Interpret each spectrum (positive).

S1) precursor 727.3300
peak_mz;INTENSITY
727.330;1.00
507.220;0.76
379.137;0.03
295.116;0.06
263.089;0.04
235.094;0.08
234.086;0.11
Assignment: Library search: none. No formula scored well. Energy setting: 27.5.

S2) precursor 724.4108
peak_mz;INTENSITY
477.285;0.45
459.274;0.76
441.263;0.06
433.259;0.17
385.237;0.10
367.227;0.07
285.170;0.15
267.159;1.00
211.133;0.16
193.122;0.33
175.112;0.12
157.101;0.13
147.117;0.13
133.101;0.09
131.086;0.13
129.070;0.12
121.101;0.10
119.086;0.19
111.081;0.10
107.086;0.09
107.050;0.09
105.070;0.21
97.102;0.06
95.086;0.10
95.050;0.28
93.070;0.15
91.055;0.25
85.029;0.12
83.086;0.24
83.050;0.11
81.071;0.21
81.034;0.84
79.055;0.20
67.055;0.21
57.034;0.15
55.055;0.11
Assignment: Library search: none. No formula scored well. Low-mass fragments fit 157.101 C12H13+, 147.117 C11H15+, 133.101 C10H13+, 131.086 C10H11+, 129.070 C10H9+, 121.101 C9H13+, 119.086 C9H11+, 111.081 C7H11O+, 107.086 C8H11+, 107.050 C7H7O+, 105.070 C8H9+, 97.102 C7H13+, 95.086 C7H11+, 95.050 C6H7O+, 93.070 C7H9+, 91.055 C7H7+, 85.029 C4H5O2+, 83.086 C6H11+, 83.050 C5H7O+, 81.071 C6H9+, 81.034 C5H5O+, 79.055 C6H7+. Possible markers: 91.055 (benzyl or tropylium). Energy setting: 27.5.

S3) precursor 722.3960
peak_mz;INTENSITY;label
493.280;0.10;
475.269;1.00;
457.259;0.24;
401.233;0.06;
383.221;0.13;C24H31O4+
283.154;0.18;C15H23O5+
267.159;0.22;C15H23O4+
193.122;0.09;C12H17O2+
163.112;0.11;C11H15O+
145.101;0.08;C11H13+
135.117;0.06;C10H15+
133.101;0.04;C10H13+
131.086;0.05;C10H11+
129.070;0.06;C10H9+
125.096;0.05;C8H13O+
123.081;0.05;C8H11O+
121.101;0.06;C9H13+
119.086;0.11;C9H11+
109.065;0.05;C7H9O+
107.086;0.09;C8H11+
107.050;0.07;C7H7O+
105.070;0.11;C8H9+
97.102;0.05;C7H13+
95.086;0.06;C7H11+
95.050;0.14;C6H7O+
93.070;0.15;C7H9+
91.055;0.13;C7H7+
83.086;0.13;C6H11+
83.050;0.07;C5H7O+
81.071;0.13;C6H9+
81.034;0.38;C5H5O+
79.055;0.15;C6H7+
67.055;0.13;C5H7+
57.034;0.10;C3H5O+
55.055;0.10;C4H7+
55.019;0.05;C3H3O+
Assignment: Tentative composition C34H60NO15+. Confidence 0.63. Energy setting: 27.5.

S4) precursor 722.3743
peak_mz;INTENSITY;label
459.238;0.07;C26H35O7+
441.227;0.07;C26H33O6+
333.206;0.04;
315.196;0.07;C20H27O3+
225.112;0.21;C12H17O4+
207.102;0.08;C12H15O3+
199.112;0.05;C14H15O+
193.086;1.00;C11H13O3+
189.091;0.06;C12H13O2+
179.107;0.05;C11H15O2+
165.091;0.07;C10H13O2+
161.096;0.07;C11H13O+
161.060;0.93;C10H9O2+
147.080;0.06;C10H11O+
133.101;0.09;C10H13+
133.065;0.48;C9H9O+
127.039;0.11;C6H7O3+
121.101;0.04;
119.086;0.13;C9H11+
115.054;0.08;C9H7+
111.044;0.05;C6H7O2+
109.102;0.08;C8H13+
109.029;0.09;C6H5O2+
107.086;0.07;C8H11+
105.070;0.46;C8H9+
103.055;0.04;C8H7+
97.029;0.06;C5H5O2+
95.086;0.04;C7H11+
93.070;0.05;C7H9+
91.055;0.05;C7H7+
81.071;0.04;
81.034;0.05;C5H5O+
79.055;0.05;C6H7+
67.055;0.03;
Assignment: Likely formula C37H52O13 ([M+NH4]+, ion C37H56NO13+). Confidence 0.78. Energy setting: 27.5.

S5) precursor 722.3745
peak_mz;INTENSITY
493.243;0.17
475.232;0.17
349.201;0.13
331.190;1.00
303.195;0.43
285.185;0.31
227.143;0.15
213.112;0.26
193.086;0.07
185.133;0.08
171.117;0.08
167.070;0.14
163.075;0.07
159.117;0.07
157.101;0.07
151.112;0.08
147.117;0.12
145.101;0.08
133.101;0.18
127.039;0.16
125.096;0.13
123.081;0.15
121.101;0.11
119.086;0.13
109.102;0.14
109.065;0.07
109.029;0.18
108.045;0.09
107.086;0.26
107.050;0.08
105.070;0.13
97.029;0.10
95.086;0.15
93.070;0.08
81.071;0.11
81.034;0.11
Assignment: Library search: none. Formula candidates: C37H56NO13+, score 0.54. If right, neutral C37H52O13, [M+NH4]+. Assuming C37H56NO13+: fragment formulas: 493.243 C26H37O9+, 349.201 C20H29O5+, 331.190 C20H27O4+, 303.195 C19H27O3+, 285.185 C19H25O2+, 227.143 C16H19O+, 213.112 C11H17O4+, 193.086 C11H13O3+, 185.133 C14H17+, 171.117 C13H15+, 167.070 C9H11O3+, 163.075 C10H11O2+, 159.117 C12H15+, 157.101 C12H13+, 151.112 C10H15O+, 147.117 C11H15+, 145.101 C11H13+, 133.101 C10H13+, 127.039 C6H7O3+, 125.096 C8H13O+, 123.081 C8H11O+, 121.101 C9H13+, 119.086 C9H11+, 109.102 C8H13+, 109.065 C7H9O+, 109.029 C6H5O2+, 107.086 C8H11+, 107.050 C7H7O+, 105.070 C8H9+, 97.029 C5H5O2+, 95.086 C7H11+, 93.070 C7H9+, 81.071 C6H9+, 81.034 C5H5O+. Energy setting: 27.5.

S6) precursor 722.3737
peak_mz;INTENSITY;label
459.239;0.04;C26H35O7+
457.215;0.04;
441.229;0.07;C26H33O6+
331.191;0.05;C20H27O4+
315.197;0.06;C20H27O3+
225.112;0.26;C12H17O4+
207.102;0.10;C12H15O3+
193.086;1.00;C11H13O3+
189.091;0.08;C12H13O2+
179.107;0.07;C11H15O2+
165.091;0.11;C10H13O2+
161.096;0.11;C11H13O+
161.060;0.94;C10H9O2+
147.081;0.10;C10H11O+
133.101;0.14;C10H13+
133.065;0.52;C9H9O+
127.039;0.22;C6H7O3+
125.096;0.10;C8H13O+
123.081;0.04;C8H11O+
121.102;0.05;C9H13+
119.086;0.20;C9H11+
115.055;0.08;C9H7+
111.045;0.06;C6H7O2+
109.102;0.12;C8H13+
109.029;0.28;C6H5O2+
107.086;0.11;C8H11+
105.070;0.54;C8H9+
103.055;0.04;C8H7+
97.029;0.09;C5H5O2+
95.086;0.06;C7H11+
93.070;0.09;C7H9+
91.055;0.07;C7H7+
81.071;0.06;C6H9+
81.034;0.09;C5H5O+
79.055;0.07;C6H7+
67.055;0.06;C5H7+
Assignment: Likely formula C37H52O13 ([M+NH4]+, ion C37H56NO13+). Confidence 0.78. Energy setting: 27.5.

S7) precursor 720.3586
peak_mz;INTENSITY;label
475.233;0.10;C26H35O8+
457.222;0.11;C26H33O7+
391.212;0.03;
349.201;0.05;C20H29O5+
331.190;0.03;
225.112;0.10;C12H17O4+
207.102;0.07;C12H15O3+
193.086;0.99;C11H13O3+
189.091;0.05;C12H13O2+
179.107;0.06;C11H15O2+
165.091;0.06;C10H13O2+
161.096;0.06;C11H13O+
161.060;1.00;C10H9O2+
147.080;0.05;C10H11O+
133.101;0.08;C10H13+
133.065;0.46;C9H9O+
127.039;0.20;C6H7O3+
125.096;0.21;C8H13O+
121.101;0.03;
119.086;0.08;C9H11+
115.054;0.07;C9H7+
109.029;0.28;C6H5O2+
107.086;0.03;
105.070;0.41;C8H9+
103.055;0.04;
97.029;0.05;C5H5O2+
91.055;0.03;
81.034;0.05;C5H5O+
79.055;0.04;
Assignment: Likely formula C37H50O13 ([M+NH4]+, ion C37H54NO13+). Confidence 0.83. Energy setting: 27.5.

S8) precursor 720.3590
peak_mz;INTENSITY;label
459.239;0.08;C26H35O7+
457.223;0.06;C26H33O7+
441.227;0.11;C26H33O6+
391.211;0.07;C22H31O6+
315.195;0.10;C20H27O3+
225.112;0.22;C12H17O4+
209.081;0.26;C11H13O4+
207.102;0.09;C12H15O3+
199.112;0.09;C14H15O+
193.086;0.99;C11H13O3+
191.070;0.15;C11H11O3+
189.091;0.07;C12H13O2+
177.055;0.08;C10H9O3+
165.091;0.08;C10H13O2+
161.096;0.10;C11H13O+
161.060;1.00;C10H9O2+
147.081;0.08;C10H11O+
133.101;0.14;C10H13+
133.065;0.56;C9H9O+
127.039;0.51;C6H7O3+
119.086;0.19;C9H11+
115.054;0.08;C9H7+
111.044;0.13;C6H7O2+
109.102;0.12;C8H13+
109.029;0.18;C6H5O2+
107.086;0.12;C8H11+
105.070;0.59;C8H9+
103.055;0.06;C8H7+
97.029;0.11;C5H5O2+
95.086;0.09;C7H11+
93.070;0.10;C7H9+
91.055;0.09;C7H7+
81.071;0.07;C6H9+
81.034;0.10;C5H5O+
79.055;0.08;C6H7+
55.019;0.09;C3H3O+
Assignment: Likely formula C37H50O13 ([M+NH4]+, ion C37H54NO13+). Confidence 0.84. Energy setting: 27.5.

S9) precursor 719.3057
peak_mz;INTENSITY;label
365.211;0.78;C24H29O3+
347.200;0.08;C24H27O2+
337.216;0.70;C23H29O2+
323.200;0.07;C22H27O2+
281.153;0.09;C19H21O2+
204.187;0.25;C15H24+•
203.179;0.78;C15H23+
201.164;0.07;C15H21+
201.091;0.12;C13H13O2+
189.164;0.08;C14H21+
187.075;0.21;C12H11O2+
175.148;0.06;C13H19+
175.075;0.11;C11H11O2+
163.039;1.00;C9H7O3+
161.133;0.21;C12H17+
159.080;0.06;C11H11O+
147.117;0.21;C11H15+
145.101;0.08;C11H13+
145.028;0.12;C9H5O2+
135.044;0.21;C8H7O2+
133.101;0.14;C10H13+
123.117;0.12;C9H15+
121.101;0.08;C9H13+
119.086;0.22;C9H11+
117.034;0.08;C8H5O+
109.101;0.16;C8H13+
107.086;0.16;C8H11+
105.070;0.24;C8H9+
95.086;0.18;C7H11+
93.070;0.14;C7H9+
91.055;0.11;C7H7+
89.039;0.07;C7H5+
81.071;0.17;C6H9+
79.055;0.09;C6H7+
69.071;0.10;C5H9+
67.055;0.09;C5H7+
Assignment: Tentative composition C40H47O12+. Confidence 0.76. Energy setting: 27.5.

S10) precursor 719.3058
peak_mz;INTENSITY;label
365.211;0.06;C24H29O3+
323.200;0.04;
189.164;0.04;C14H21+
163.039;1.00;C9H7O3+
147.117;0.04;
145.028;0.13;C9H5O2+
135.044;0.21;C8H7O2+
133.101;0.03;
119.086;0.04;
117.034;0.09;C8H5O+
105.070;0.07;C8H9+
91.055;0.03;
89.039;0.07;C7H5+
Assignment: Tentative composition C40H47O12+. Confidence 0.76. Energy setting: 27.5.

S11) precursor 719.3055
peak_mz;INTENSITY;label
365.211;0.28;C24H29O3+
347.200;0.04;
337.216;0.08;C23H29O2+
337.092;0.25;C16H17O8+
319.081;0.04;C16H15O7+
205.159;0.05;C14H21O+
189.164;0.03;
173.060;0.07;C11H9O2+
163.039;1.00;C9H7O3+
161.060;0.03;
159.044;0.04;
147.117;0.03;
145.028;0.15;C9H5O2+
135.044;0.24;C8H7O2+
133.101;0.04;C10H13+
131.086;0.05;C10H11+
119.086;0.04;C9H11+
117.034;0.09;C8H5O+
107.086;0.03;
107.049;0.03;
105.070;0.07;C8H9+
95.086;0.07;C7H11+
91.055;0.03;
89.039;0.08;C7H5+
81.071;0.05;C6H9+
Assignment: Tentative composition C40H47O12+. Confidence 0.76. Energy setting: 27.5.

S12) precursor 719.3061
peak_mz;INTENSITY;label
365.211;0.11;C24H29O3+
323.200;0.06;C22H27O2+
203.179;0.04;
189.164;0.06;C14H21+
173.060;0.04;
163.039;1.00;C9H7O3+
147.117;0.06;C11H15+
145.028;0.12;C9H5O2+
135.044;0.22;C8H7O2+
133.101;0.05;C10H13+
119.086;0.06;C9H11+
117.034;0.08;C8H5O+
109.101;0.03;
105.070;0.11;C8H9+
95.086;0.05;C7H11+
91.055;0.05;C7H7+
89.039;0.08;C7H5+
81.071;0.04;C6H9+
67.055;0.04;
Assignment: Tentative composition C40H47O12+. Confidence 0.76. Energy setting: 27.5.

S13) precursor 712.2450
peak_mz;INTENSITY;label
503.155;0.06;C25H27O11+
485.144;0.18;C25H25O10+
457.150;0.19;C24H25O9+
439.139;0.09;C24H23O8+
419.097;0.23;C20H19O10+
329.102;0.05;C18H17O6+
311.091;0.17;C18H15O5+
301.107;0.06;C17H17O5+
287.055;1.00;C15H11O6+
283.097;0.20;C17H15O4+
269.081;0.08;C16H13O4+
265.086;0.08;C17H13O3+
255.102;0.21;C16H15O3+
241.086;0.07;C15H13O3+
239.107;0.13;C16H15O2+
237.091;0.31;C16H13O2+
225.091;0.26;C15H13O2+
223.075;0.15;C15H11O2+
219.080;0.05;C16H11O+
213.091;0.17;C14H13O2+
209.096;0.17;C15H13O+
209.060;0.17;C14H9O2+
197.096;0.06;C14H13O+
195.081;0.07;C14H11O+
194.073;0.04;
191.085;0.04;C15H11+
185.096;0.08;C13H13O+
183.081;0.09;C13H11O+
167.086;0.04;C13H11+
133.050;0.04;C5H9O4+
115.039;0.04;C5H7O3+
111.044;0.05;C6H7O2+
107.050;0.05;C7H7O+
97.029;0.05;C5H5O2+
85.029;0.07;C4H5O2+
69.034;0.08;C4H5O+
Assignment: Likely formula C32H38O17 ([M+NH4]+, ion C32H42NO17+). Confidence 0.79. Energy setting: 27.5.

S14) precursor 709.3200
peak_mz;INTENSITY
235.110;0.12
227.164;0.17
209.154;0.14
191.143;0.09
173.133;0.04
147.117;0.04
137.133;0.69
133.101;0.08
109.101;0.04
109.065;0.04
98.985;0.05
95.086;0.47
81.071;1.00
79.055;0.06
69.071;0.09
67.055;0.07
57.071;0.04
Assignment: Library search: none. Formula candidates: C32H54O15P+, score 0.16; C37H50NaO12+, score 0.08. Low-mass fragments fit 137.133 C10H17+, 133.101 C10H13+, 95.086 C7H11+, 81.071 C6H9+, 79.055 C6H7+. Energy setting: 27.5.

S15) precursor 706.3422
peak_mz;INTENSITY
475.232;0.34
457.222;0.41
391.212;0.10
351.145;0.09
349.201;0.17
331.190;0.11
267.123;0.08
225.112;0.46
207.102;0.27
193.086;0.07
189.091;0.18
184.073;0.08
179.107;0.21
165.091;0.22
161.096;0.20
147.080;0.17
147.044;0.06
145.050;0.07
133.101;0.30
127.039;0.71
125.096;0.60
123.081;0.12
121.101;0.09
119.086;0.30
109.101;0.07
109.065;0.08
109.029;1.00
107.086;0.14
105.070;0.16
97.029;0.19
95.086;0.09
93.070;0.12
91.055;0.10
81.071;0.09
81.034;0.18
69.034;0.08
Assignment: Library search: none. Formula candidates: C36H52NO13+, score 0.14; C29H57NO16P+, score 0.14. Low-mass fragments fit 133.101 C10H13+, 127.039 C6H7O3+, 125.096 C8H13O+, 123.081 C8H11O+, 121.101 C9H13+, 119.086 C9H11+, 109.101 C8H13+, 109.065 C7H9O+, 109.029 C6H5O2+, 107.086 C8H11+, 105.070 C8H9+, 97.029 C5H5O2+, 95.086 C7H11+, 93.070 C7H9+, 91.055 C7H7+, 81.071 C6H9+, 81.034 C5H5O+, 69.034 C4H5O+. Energy setting: 27.5.

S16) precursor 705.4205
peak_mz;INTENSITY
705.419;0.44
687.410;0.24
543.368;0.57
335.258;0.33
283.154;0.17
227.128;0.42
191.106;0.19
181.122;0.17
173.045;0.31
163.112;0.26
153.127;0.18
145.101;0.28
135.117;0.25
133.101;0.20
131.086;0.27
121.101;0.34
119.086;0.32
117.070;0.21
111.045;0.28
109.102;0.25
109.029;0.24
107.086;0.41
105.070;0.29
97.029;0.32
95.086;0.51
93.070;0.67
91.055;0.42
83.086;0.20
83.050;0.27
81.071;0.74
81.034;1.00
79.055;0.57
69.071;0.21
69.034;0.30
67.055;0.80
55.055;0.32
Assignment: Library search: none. No formula scored well. Losses from the precursor: H2O to 687.410, C6H10O5 to 543.368. Low-mass fragments fit 173.045 C7H9O5+, 163.112 C11H15O+, 153.127 C10H17O+, 145.101 C11H13+, 135.117 C10H15+, 133.101 C10H13+, 131.086 C10H11+, 121.101 C9H13+, 119.086 C9H11+, 117.070 C9H9+, 111.045 C6H7O2+, 109.102 C8H13+, 109.029 C6H5O2+, 107.086 C8H11+, 105.070 C8H9+, 97.029 C5H5O2+, 95.086 C7H11+, 93.070 C7H9+, 91.055 C7H7+, 83.086 C6H11+, 83.050 C5H7O+, 81.071 C6H9+, 81.034 C5H5O+, 79.055 C6H7+. Possible markers: 91.055 (benzyl or tropylium). Energy setting: 27.5.

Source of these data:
Organism listed for the study: Solidago canadensis
Instrument: Q Exactive
Dataset: Reference metabolome of Solidago canadensis, several tissues, redundant spectra removed
